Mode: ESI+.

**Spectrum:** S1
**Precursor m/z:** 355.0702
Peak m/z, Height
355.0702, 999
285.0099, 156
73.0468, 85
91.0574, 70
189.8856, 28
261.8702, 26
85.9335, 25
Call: Reads as siloxane background ion. RT = 1718 s CE 23.

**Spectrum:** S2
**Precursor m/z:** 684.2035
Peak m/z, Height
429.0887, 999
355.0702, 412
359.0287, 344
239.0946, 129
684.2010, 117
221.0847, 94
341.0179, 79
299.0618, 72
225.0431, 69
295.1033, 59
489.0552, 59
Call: Reads as siloxane background ion. RT = 1711 s CE 23.

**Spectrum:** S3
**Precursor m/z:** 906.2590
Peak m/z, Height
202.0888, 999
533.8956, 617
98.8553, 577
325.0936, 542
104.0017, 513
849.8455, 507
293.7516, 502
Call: Reads as siloxane background ion. A better scan would help confirm this. RT = 1717 s CE 23.

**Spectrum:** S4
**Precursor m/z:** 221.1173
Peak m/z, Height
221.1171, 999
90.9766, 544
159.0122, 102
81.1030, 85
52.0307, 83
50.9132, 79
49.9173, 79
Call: Best ion formula, uncertain: C13H17O3+. May be an in-source fragment. RT = 1729 s CE 23.

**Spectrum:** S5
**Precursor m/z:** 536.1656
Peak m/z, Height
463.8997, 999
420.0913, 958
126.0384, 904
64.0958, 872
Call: Reads as siloxane background ion. A better scan would help confirm this. RT = 1719 s CE 23.

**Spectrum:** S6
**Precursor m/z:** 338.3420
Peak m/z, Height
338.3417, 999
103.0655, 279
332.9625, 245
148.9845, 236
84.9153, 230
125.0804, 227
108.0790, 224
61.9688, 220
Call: Composition C22H44NO+; not identified further. A better scan would help confirm this. Some main peaks are unassigned, so the spectrum may be mixed. RT = 1716 s CE 23.

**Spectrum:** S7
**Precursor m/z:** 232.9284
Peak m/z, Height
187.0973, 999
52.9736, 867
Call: Best ion formula, uncertain: C5H3ClNaO5S+. This ion alone may not settle the call. The spectrum may be mixed. RT = 1722 s CE 23.

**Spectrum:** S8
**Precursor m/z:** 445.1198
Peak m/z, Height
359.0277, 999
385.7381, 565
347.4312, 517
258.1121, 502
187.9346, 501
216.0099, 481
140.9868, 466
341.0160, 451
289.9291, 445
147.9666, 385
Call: Reads as siloxane background ion. A better scan would help confirm this. RT = 1717 s CE 23.

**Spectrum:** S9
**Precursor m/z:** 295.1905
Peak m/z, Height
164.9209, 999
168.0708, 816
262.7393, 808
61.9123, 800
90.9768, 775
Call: Best ion formula, uncertain: C17H27O4+. This ion alone may not settle the call. Some main peaks are unassigned, so the spectrum may be mixed. RT = 1722 s CE 23.

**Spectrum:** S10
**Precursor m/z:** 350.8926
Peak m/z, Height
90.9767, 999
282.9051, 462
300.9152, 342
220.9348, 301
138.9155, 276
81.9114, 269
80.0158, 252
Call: Reads as inorganic or metal-containing ion. RT = 1728 s CE 23.

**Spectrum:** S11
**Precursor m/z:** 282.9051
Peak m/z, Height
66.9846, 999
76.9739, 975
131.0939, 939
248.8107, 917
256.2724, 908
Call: Reads as inorganic or metal-containing ion. RT = 1720 s CE 23.

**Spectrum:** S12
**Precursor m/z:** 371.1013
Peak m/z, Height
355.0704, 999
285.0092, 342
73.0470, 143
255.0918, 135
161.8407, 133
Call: Reads as siloxane background ion. A better scan would help confirm this. RT = 1724 s CE 23.

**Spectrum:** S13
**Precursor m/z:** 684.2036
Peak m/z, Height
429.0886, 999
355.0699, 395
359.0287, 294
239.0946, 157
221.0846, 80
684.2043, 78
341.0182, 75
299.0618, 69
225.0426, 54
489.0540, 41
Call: Reads as siloxane background ion. RT = 1721 s CE 23.

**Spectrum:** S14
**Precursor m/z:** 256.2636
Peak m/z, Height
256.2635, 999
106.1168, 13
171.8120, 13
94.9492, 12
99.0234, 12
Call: Best ion formula, uncertain: C16H34NO+. RT = 1722 s CE 23.

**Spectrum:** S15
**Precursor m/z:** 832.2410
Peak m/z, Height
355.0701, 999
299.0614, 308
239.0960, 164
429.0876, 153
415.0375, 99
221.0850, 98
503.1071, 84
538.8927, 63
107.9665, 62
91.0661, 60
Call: Reads as siloxane background ion. RT = 1725 s CE 23.

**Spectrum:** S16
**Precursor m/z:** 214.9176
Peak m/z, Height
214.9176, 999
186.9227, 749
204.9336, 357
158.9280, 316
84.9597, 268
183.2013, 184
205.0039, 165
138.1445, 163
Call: Reads as inorganic or metal-containing ion. RT = 1724 s CE 23.

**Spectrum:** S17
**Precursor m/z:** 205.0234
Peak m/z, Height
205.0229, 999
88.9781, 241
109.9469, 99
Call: Reads as inorganic or metal-containing ion. A better scan would help confirm this. The spectrum may be mixed. RT = 1725 s CE 23.

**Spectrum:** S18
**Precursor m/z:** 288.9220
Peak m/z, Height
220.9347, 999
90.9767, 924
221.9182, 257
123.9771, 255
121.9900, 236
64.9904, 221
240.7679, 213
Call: Reads as inorganic or metal-containing ion. RT = 1723 s CE 23.

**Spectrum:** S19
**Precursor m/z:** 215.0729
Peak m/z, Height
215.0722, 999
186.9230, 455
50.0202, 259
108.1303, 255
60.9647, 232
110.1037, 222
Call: Reads as inorganic or metal-containing ion. A better scan would help confirm this. The spectrum may be mixed. RT = 1710 s CE 23.

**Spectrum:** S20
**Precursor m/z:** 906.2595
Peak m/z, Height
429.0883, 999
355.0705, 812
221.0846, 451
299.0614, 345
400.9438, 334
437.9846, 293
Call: Reads as siloxane background ion. RT = 1713 s CE 23.

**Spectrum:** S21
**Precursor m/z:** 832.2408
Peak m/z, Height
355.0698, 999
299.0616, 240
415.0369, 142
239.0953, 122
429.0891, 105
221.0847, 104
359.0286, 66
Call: Reads as siloxane background ion. RT = 1714 s CE 23.

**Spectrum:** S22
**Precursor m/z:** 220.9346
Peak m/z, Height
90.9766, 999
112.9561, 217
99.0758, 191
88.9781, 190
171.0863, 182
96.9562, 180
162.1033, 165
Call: Reads as inorganic or metal-containing ion. The spectrum may be mixed. RT = 1714 s CE 23.

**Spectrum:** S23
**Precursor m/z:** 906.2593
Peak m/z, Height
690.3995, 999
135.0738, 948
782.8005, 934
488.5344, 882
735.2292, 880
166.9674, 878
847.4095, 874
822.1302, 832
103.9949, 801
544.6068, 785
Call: Reads as siloxane background ion. A better scan would help confirm this. RT = 1730 s CE 23.

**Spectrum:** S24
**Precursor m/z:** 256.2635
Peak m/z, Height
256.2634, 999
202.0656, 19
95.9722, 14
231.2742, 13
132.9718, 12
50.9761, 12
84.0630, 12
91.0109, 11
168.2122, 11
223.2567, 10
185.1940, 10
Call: Best ion formula, uncertain: C16H34NO+. A better scan would help confirm this. RT = 1711 s CE 23.

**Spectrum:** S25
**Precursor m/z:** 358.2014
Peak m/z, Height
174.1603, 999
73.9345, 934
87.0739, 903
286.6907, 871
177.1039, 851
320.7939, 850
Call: Best ion formula, uncertain: C21H28NO4+. A better scan would help confirm this. Some main peaks are unassigned, so the spectrum may be mixed. RT = 1727 s CE 23.

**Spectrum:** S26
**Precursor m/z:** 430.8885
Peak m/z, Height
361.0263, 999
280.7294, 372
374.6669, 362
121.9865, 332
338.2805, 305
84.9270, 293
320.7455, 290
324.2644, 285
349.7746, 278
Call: Reads as inorganic or metal-containing ion. RT = 1721 s CE 23.

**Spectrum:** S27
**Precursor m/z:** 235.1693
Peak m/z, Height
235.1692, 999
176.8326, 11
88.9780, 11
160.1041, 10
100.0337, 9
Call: Composition C15H23O2+; not identified further. A better scan would help confirm this. RT = 1729 s CE 23.

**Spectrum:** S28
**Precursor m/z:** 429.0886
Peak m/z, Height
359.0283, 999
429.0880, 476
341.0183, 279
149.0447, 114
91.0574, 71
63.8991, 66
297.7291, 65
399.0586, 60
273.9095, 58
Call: Reads as siloxane background ion. RT = 1725 s CE 23.

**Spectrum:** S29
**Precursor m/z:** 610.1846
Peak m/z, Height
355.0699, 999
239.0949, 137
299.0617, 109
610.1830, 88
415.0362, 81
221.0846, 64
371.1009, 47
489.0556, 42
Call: Reads as siloxane background ion. RT = 1724 s CE 23.

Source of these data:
Species: Homo sapiens
Acquired on: Thermo Orbitrap Exploris 240
Treatment: mock infection
Time: 24 hours post infection
Strain: HFF-hTERT fibroblasts
Material: cultured fibroblast cells
Sample: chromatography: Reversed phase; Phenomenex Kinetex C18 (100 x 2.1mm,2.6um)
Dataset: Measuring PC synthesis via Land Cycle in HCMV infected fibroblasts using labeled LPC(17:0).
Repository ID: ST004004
